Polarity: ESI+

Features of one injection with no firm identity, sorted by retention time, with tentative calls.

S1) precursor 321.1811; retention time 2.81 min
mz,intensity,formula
136.0753,999,C8H10NO+
168.1008,991,C9H14NO2+
150.0906,814,C9H12NO+
178.0878,755,
108.0805,737,C7H10N+
126.0925,724,
196.0959,724,C10H14NO3+
303.1721,585,
275.1748,396,C16H23N2O2+ (loss of CH2O2)
83.0851,316,C6H11+
293.1796,275,
321.1829,270,C17H25N2O4+ (precursor)
304.1743,234,
276.1782,231,
164.0698,164,C9H10NO2+
179.0877,159,
105.0717,157,
135.1007,154,C6H15O3+
151.0999,118,
294.1916,116,
109.0847,103,
214.1227,95,C14H16NO+
305.1244,95,
285.1593,92,C17H21N2O2+ (loss of 2 H2O)
157.0560,87,
87.0447,82,C4H7O2+
277.1773,80,
304.1190,80,
Interpretation: C17H25N2O4+; most likely C17H24N2O4 as [M+H]+. No structure assigned.

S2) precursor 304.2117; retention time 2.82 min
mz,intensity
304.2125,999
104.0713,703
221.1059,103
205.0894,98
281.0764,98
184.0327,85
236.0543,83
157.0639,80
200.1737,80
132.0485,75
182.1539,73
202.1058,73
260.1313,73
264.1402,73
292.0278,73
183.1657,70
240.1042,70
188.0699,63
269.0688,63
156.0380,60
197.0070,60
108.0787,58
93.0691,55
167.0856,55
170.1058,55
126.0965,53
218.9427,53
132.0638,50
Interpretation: Low-mass fragments fit 104.0713 C4H10NO2+, 93.0691 C7H9+.

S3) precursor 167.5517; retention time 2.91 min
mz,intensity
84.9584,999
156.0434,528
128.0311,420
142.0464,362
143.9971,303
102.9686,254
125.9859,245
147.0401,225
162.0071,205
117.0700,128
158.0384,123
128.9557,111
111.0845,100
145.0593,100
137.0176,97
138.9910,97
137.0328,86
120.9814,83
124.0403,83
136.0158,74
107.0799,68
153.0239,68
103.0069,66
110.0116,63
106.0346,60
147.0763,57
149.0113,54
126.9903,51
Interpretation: No annotation.

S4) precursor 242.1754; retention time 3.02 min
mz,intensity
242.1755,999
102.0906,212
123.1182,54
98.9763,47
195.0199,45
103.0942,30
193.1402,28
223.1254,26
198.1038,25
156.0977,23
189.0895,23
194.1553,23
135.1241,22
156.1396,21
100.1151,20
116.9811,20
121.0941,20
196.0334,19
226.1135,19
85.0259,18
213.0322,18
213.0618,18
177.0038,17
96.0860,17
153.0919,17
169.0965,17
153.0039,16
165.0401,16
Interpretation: Tentative composition C13H24NO3+.

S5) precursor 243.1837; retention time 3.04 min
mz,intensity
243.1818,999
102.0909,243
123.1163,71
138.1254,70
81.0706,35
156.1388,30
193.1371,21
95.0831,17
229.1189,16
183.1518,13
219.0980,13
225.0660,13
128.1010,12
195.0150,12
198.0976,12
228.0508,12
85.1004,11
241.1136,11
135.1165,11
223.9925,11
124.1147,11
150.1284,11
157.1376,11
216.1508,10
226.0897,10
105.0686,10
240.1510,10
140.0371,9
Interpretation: Low-mass fragments fit 156.1388 C9H18NO+, 123.1163 C9H15+, 81.0706 C6H9+.

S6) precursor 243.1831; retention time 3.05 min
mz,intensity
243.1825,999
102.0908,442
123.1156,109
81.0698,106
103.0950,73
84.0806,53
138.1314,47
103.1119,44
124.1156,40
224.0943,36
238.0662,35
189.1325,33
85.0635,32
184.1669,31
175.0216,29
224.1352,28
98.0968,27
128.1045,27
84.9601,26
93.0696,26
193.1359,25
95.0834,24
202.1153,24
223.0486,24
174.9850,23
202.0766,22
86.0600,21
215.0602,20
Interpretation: Low-mass fragments fit 98.0968 C6H12N+, 93.0696 C7H9+, 84.0806 C5H10N+, 81.0698 C6H9+.

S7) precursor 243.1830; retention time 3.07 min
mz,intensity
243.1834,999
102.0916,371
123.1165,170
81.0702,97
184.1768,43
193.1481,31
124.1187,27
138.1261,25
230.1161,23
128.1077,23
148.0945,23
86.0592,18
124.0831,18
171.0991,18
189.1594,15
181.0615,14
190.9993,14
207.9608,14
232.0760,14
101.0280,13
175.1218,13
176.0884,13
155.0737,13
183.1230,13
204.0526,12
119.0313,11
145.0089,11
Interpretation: Low-mass fragments fit 123.1165 C9H15+, 102.0916 C5H12NO+, 81.0702 C6H9+.

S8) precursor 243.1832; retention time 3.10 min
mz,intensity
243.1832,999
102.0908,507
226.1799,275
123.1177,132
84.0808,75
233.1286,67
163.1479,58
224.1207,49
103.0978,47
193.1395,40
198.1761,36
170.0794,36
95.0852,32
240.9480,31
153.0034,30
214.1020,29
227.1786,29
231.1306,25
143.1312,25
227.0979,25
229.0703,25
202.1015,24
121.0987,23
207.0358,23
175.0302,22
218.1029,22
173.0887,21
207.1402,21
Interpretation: Low-mass fragments fit 163.1479 C12H19+, 103.0978 C3H11N4+, 95.0852 C7H11+, 84.0808 C5H10N+.

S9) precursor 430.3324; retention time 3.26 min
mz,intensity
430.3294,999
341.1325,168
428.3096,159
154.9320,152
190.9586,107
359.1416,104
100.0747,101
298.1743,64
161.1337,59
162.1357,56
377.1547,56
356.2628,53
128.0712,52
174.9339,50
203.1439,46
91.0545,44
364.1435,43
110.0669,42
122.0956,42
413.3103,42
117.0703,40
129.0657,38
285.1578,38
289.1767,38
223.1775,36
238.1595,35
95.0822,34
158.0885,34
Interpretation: Tentative composition C27H44NO3+.

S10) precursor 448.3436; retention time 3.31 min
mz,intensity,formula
430.3310,999,C27H44NO3+ (loss of H2O)
128.0681,220,
431.3390,209,C27H45NO3+•
255.2104,64,C19H27+
189.1640,59,C14H21+
383.2933,55,C26H39O2+ (loss of CH7NO2)
431.2649,53,
241.1067,52,
432.3361,44,
117.9537,40,
395.1283,40,
161.1355,39,
273.2228,38,
146.1041,35,
212.9371,35,
412.3211,35,
85.0316,34,
130.0489,34,
136.9193,34,
147.0826,34,
400.1377,34,
121.1002,32,
130.0816,32,
149.1260,31,
171.0745,31,
197.1433,31,
215.9263,31,
359.1260,31,
Interpretation: Tentative composition C27H46NO4+. A better scan would help confirm this.

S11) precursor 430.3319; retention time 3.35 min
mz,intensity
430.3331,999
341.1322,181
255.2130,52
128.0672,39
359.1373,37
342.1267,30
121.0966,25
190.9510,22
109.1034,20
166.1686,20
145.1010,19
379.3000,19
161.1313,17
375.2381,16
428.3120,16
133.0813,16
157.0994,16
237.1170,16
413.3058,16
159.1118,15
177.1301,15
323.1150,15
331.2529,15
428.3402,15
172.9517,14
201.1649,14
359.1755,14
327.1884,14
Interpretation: The ion is C27H44NO3+.

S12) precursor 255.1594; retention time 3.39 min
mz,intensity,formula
195.1386,999,C12H19O2+ (loss of C2H4O2)
255.1604,242,C14H23O4+ (precursor)
196.1417,183,
193.1597,127,
125.0953,105,C8H13O+
109.1008,94,C8H13+
149.1361,76,
237.1498,70,
151.1651,68,
135.0829,63,
238.1436,60,
97.0962,59,
139.0762,56,
91.0551,54,
191.1406,54,
200.0910,51,
120.0893,50,
151.1407,50,
133.1001,46,C10H13+
111.0734,40,
152.1511,40,
95.0880,37,
123.1082,37,
137.0954,37,
119.0875,34,
121.1018,34,
127.0960,33,
209.1920,33,
Interpretation: Tentative composition C14H23O4+.

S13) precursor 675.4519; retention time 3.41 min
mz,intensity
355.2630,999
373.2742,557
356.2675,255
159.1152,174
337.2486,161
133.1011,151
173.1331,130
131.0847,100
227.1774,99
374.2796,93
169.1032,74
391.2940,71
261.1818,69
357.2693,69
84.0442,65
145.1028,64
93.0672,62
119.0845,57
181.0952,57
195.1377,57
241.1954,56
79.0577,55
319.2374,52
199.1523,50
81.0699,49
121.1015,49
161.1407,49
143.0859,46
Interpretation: Low-mass fragments fit 173.1331 C13H17+, 133.1011 C10H13+, 131.0847 C10H11+, 119.0845 C9H11+, 84.0442 C4H6NO+.

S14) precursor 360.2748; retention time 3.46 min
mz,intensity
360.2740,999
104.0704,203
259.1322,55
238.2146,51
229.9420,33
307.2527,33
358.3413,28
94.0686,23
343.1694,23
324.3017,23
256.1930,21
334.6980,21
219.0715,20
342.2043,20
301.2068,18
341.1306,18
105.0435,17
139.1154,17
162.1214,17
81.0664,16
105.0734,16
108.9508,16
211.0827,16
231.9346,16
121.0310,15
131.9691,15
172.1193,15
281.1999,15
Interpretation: Tentative composition C19H38NO5+.

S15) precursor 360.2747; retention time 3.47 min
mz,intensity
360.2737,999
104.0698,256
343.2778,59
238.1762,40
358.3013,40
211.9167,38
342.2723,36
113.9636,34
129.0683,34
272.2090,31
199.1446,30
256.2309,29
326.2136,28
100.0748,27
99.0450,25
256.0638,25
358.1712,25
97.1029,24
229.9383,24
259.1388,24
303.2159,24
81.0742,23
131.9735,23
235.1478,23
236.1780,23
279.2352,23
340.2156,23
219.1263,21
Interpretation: Tentative composition C19H38NO5+.

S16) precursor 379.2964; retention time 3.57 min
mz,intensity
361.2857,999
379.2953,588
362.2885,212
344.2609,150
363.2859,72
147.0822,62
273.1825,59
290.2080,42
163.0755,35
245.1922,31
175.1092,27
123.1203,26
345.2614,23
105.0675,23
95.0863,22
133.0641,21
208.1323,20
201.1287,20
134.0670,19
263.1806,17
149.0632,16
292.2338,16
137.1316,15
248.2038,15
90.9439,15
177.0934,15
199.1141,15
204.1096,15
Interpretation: Mass differences fit H2O to 361.2857. Ranked ion formulas (unconfirmed): C22H39N2O3+, score 0.77. If right, neutral C22H38N2O3, [M+H]+.

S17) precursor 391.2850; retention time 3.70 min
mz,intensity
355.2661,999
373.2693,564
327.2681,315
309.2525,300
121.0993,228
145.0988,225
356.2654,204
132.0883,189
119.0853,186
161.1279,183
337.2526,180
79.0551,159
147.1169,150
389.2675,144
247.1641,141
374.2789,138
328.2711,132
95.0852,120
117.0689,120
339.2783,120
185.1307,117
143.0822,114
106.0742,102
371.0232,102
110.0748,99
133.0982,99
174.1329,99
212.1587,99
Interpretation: The ion is C24H39O4+.

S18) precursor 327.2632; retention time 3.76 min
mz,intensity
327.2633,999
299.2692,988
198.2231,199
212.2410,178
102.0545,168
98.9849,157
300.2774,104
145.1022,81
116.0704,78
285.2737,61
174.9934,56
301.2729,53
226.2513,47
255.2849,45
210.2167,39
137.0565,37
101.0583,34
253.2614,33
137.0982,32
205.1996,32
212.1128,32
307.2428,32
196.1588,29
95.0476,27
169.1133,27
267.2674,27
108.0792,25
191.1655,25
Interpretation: Low-mass fragments fit 116.0704 C5H10NO2+, 102.0545 C4H8NO2+.

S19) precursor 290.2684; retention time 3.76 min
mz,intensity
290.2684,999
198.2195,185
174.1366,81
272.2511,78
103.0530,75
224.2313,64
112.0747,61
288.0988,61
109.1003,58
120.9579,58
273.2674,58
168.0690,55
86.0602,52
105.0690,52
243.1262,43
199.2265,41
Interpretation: Low-mass fragments fit 86.0602 C4H8NO+.
